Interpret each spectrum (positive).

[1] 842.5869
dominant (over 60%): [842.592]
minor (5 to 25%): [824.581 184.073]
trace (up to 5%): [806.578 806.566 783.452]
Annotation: Tentative composition C46H85NO10P+. This scan alone may not settle the call. Confidence 0.79. RT = 4.5 min.
Annotated peaks: 184.073: C5H15NO4P+; 824.581: C46H83NO9P+; 842.592: C46H85NO10P+ precursor

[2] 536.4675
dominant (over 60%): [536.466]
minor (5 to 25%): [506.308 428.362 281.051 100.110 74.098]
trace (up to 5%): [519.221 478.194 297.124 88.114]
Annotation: Fragments with one fitting formula: 74.098 C4H12N+. No confident formula. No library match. RT = 4.9 min

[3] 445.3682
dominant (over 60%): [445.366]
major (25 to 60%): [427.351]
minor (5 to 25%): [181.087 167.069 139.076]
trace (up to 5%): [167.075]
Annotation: Tentative composition C29H49O3+. This scan alone may not settle the call. RT = 4.4 min

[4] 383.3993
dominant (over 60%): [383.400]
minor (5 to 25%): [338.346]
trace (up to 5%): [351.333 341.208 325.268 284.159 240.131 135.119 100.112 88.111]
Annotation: Tentative composition C24H51N2O+. This scan alone may not settle the call. RT = 4.4 min

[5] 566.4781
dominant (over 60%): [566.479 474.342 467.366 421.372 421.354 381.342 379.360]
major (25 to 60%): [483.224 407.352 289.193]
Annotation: No confident formula. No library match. RT = 4.4 min

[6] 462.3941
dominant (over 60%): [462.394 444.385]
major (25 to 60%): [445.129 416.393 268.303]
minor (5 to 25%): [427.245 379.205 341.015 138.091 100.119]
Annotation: Tentative composition C29H52NO3+. The call may need more than this one scan. Confidence 0.59. RT = 4.6 min.
Annotated peaks: 268.303: C18H38N+; 444.385: C29H50NO2+; 462.394: C29H52NO3+ precursor

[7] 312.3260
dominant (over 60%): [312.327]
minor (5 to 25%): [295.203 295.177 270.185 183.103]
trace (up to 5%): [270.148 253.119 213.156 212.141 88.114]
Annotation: No confident formula. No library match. RT = 4.4 min

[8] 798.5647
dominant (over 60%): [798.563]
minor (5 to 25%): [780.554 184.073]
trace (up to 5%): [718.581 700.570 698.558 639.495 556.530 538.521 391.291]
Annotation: Likely formula C44H80NO9P ([M+H]+, ion C44H81NO9P+). Likely class: Glycerophospholipids. Confidence 0.87. RT = 4.7 min.
Annotated peaks: 184.073: C5H15NO4P+; 538.521: C34H68NO3+; 556.530: C34H70NO4+; 780.554: C44H79NO8P+; 798.563: C44H81NO9P+ precursor

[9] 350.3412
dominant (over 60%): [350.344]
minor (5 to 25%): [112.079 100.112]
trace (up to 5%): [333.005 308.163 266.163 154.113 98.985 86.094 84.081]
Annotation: Tentative composition C23H44NO+. The call may need more than this one scan. RT = 4.2 min

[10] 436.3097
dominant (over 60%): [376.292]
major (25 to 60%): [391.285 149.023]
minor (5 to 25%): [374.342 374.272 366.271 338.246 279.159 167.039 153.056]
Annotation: Precursor loses C2H4O2 to 376.292. Fragments with one fitting formula: 153.056 C8H9O3+. No confident formula. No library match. RT = 4.5 min

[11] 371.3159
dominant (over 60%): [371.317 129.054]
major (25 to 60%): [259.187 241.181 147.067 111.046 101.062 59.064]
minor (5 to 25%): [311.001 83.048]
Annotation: Composition C22H43O4+; not identified further. This scan alone may not settle the call. RT = 4.2 min

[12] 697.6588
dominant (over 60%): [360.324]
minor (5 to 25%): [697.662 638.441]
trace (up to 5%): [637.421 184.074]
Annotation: Tentative composition C44H86N2NaO2+. Confidence 0.89. RT = 4.5 min.
Annotated peaks: 360.324: C22H43NNaO+; 697.662: C44H86N2NaO2+ precursor

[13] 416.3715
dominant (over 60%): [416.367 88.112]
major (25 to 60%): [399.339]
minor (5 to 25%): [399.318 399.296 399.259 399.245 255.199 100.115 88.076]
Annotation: Fragments with one fitting formula: 88.112 C5H14N+, 88.076 C4H10NO+. No confident formula. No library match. RT = 4.2 min

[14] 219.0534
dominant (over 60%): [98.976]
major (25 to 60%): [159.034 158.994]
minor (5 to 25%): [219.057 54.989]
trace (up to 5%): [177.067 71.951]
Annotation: Reads as metal adduct ion. Confidence 0.60. RT = 4.8 min

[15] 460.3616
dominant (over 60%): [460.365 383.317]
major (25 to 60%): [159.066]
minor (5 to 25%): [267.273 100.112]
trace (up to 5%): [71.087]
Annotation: Tentative composition C25H50NO6+. RT = 4.7 min.
Annotated peaks: 159.066: C7H11O4+; 383.317: C23H43O4+; 460.365: C25H50NO6+ precursor

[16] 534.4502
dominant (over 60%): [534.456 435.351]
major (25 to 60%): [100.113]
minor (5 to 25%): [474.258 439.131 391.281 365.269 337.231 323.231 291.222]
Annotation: Fragments with one fitting formula: 100.113 C6H14N+. Candidate ion formulas, none certain: C33H60NO4+, score 0.29. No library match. RT = 4.5 min

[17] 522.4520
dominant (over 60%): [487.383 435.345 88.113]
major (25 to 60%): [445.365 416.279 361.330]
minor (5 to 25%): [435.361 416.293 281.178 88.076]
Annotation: Fragments with one fitting formula: 88.113 C5H14N+, 88.076 C4H10NO+. No confident formula. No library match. RT = 4.5 min

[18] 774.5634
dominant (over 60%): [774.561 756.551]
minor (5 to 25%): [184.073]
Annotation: Tentative composition C42H81NO9P+. This scan alone may not settle the call. RT = 4.3 min

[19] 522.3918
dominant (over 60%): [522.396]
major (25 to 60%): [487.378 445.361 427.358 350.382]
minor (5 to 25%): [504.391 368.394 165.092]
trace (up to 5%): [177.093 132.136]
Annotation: Composition C27H57NO6P+; not identified further. This scan alone may not settle the call. RT = 4.7 min

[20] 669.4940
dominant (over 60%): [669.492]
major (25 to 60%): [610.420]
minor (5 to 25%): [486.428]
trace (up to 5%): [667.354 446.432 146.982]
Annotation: A weak lead: SM 30:1;O2, C35H71N2O6P, [M+Na]+. Confidence 0.53. RT = 4.3 min.
Annotated peaks: 486.428: C30H57NNaO2+; 610.420: C32H62NNaO6P+; 669.492: C35H71N2NaO6P+ precursor

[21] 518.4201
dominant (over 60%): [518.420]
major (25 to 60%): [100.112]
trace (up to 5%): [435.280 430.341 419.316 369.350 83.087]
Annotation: Candidate ion formulas, none certain: C32H56NO4+, score 0.77. Under C32H56NO4+: main product ions: 419.316 C26H43O4+, 369.350 C27H45+, 100.112 C6H14N+. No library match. RT = 4.8 min

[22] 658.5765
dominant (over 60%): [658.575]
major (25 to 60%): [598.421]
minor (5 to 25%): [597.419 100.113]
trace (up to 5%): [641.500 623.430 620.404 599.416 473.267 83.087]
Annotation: Tentative composition C42H76NO4+. This scan alone may not settle the call. RT = 4.2 min

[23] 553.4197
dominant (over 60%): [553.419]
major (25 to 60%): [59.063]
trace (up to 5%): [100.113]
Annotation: Tentative composition C31H57N2O6+. Another ion of the same compound would help confirm this. RT = 4.8 min

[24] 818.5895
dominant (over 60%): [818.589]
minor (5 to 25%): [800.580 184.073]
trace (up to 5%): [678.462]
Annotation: Likely formula C44H84NO10P ([M+H]+, ion C44H85NO10P+). Likely class: Glycerophospholipids. Confidence 0.80. RT = 4.3 min.
Annotated peaks: 184.073: C9H12O4+•; 800.580: C44H83NO9P+; 818.589: C44H85NO10P+ precursor

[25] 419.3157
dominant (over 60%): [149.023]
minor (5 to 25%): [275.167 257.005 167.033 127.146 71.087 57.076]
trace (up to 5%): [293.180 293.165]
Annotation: Fragments with one fitting formula: 71.087 C5H11+. Candidate ion formulas, none certain: C26H43O4+, score 0.40. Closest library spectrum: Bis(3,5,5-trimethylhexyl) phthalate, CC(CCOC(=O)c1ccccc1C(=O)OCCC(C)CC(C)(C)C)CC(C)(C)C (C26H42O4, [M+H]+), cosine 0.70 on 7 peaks; too weak to name it. RT = 4.6 min

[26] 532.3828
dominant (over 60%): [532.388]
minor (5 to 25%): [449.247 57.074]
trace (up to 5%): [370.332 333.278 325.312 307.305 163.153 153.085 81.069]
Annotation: Precursor loses C6H10O5 to 370.332. Fragments with one fitting formula: 81.069 C6H9+. No confident formula. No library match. RT = 4.2 min

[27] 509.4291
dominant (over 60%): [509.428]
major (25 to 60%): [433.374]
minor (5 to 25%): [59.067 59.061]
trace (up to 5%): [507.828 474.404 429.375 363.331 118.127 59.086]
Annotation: Fragments with one fitting formula: 59.086 C4H11+, 59.061 C2H7N2+. No confident formula. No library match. RT = 4.7 min

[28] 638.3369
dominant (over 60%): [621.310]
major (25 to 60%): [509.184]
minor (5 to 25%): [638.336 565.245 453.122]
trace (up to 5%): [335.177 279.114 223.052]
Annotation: Tentative composition C33H54NO7P2+. Confidence 0.59. RT = 4.6 min.
Annotated peaks: 453.122: C21H27O7P2+; 509.184: C25H35O7P2+; 621.310: C33H51O7P2+; 638.336: C33H54NO7P2+ precursor
Possible structures for C33H50O7P2 [M+NH4]+ (probability): CC(C)(C)c1ccc(OP2OCC3(CO2)COP(=O)(Oc2ccc(C(C)(C)C)cc2C(C)(C)C)OC3)c(C(C)(C)C)c1 0.39; something else 0.61

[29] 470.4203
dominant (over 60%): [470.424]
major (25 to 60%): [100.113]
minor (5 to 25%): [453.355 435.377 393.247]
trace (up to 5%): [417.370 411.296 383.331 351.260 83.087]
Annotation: Composition C28H56NO4+; not identified further. This scan alone may not settle the call. Confidence 0.94. RT = 4.2 min.
Annotated peaks: 83.087: C6H11+; 100.113: C6H14N+; 470.424: C28H56NO4+ precursor

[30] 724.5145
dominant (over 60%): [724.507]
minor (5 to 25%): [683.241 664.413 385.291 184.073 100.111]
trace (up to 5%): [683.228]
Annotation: Fragments with one fitting formula: 100.111 C6H14N+. Candidate ion formulas, none certain: C37H75NO10P+, score 0.09. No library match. RT = 4.6 min

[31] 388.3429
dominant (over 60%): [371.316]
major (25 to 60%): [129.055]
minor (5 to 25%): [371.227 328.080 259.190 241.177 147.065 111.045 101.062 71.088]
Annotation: Likely Di(2-ethylhexyl) adipate, CCCCC(CC)COC(=O)CCCCC(=O)OCC(CC)CCCC (C22H42O4, [M+NH4]+). Likely class: Fatty Acyls. Confidence 0.84. RT = 4.2 min.
Annotated peaks: 111.045: C6H7O2+; 129.055: C6H9O3+; 147.065: C6H11O4+; 259.190: C14H27O4+ (*OC(=O)CCCCC(=O)OCC(CC)CCCC); 371.316: C22H43O4+
Possible structures for C22H42O4 [M+NH4]+ (probability): Di(2-ethylhexyl) adipate, CCCCC(CC)COC(=O)CCCCC(=O)OCC(CC)CCCC 0.84; Dioctyl adipate, CCCCCCCCOC(=O)CCCCC(=O)OCCCCCCCC 0.07; something else 0.09

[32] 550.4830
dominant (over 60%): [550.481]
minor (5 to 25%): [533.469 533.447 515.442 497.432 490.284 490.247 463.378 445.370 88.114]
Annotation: No confident formula. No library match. RT = 4.2 min

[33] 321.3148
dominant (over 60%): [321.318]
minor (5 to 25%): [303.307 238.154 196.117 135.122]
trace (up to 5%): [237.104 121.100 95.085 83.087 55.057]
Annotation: Tentative composition C22H41O+. This scan alone may not settle the call. RT = 4.5 min

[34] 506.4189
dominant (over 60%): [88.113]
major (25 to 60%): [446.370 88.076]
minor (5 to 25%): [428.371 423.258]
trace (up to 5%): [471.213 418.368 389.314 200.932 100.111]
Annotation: Fragments with one fitting formula: 88.113 C5H14N+, 88.076 C4H10NO+. Candidate ion formulas, none certain: C31H56NO4+, score 0.39. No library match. RT = 4.8 min

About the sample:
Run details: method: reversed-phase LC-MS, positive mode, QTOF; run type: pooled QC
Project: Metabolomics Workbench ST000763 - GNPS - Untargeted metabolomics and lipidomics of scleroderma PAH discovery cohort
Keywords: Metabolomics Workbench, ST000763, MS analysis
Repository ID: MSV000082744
